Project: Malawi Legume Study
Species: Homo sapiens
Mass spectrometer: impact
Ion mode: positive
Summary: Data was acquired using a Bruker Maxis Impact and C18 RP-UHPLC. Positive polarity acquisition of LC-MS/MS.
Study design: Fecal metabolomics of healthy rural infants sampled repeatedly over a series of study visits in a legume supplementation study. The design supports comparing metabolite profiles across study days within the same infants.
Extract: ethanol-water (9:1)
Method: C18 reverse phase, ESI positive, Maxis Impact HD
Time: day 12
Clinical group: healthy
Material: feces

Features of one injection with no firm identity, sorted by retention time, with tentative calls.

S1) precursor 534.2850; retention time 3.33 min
(130.0911,54) | (150.1004,45) | (178.0900,57) = C7H16NO2S+ | (196.0660,45) | (247.1944,50) | (323.6658,53) | (337.1111,64) = C17H21O5S+ | (397.2306,46) | (435.1784,50) = C21H32NaO6S+ (C6H13N lost) | (516.2769,1000) = C27H43NNaO5S+ (H2O lost) | (517.2810,279) | (518.2335,49) | (518.2765,193) | (532.2616,49)
ID: C27H45NNaO6S+; most likely C27H45NO6S as [M+Na]+. No structure assigned. This ion alone may not settle the call. (p = 0.75)

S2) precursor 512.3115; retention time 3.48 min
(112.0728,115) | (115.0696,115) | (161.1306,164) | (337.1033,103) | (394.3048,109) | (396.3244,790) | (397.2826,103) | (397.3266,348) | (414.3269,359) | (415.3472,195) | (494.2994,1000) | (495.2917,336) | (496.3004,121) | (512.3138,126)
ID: Ion formula probably C29H42N3O5+.

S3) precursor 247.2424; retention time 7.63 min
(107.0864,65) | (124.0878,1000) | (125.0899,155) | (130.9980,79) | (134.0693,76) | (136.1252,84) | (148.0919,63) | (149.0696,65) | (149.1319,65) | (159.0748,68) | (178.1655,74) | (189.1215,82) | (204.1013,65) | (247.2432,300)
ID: Composition C18H31+; not identified further. A better scan would help confirm this. Much of the strong signal is not assigned to this ion.

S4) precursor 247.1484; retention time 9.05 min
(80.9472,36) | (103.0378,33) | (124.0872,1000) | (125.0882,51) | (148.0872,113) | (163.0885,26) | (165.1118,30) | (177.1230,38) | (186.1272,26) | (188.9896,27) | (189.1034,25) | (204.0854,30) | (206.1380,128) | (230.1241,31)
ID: Formula candidates: C11H23N2O2S+ 0.10. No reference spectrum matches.
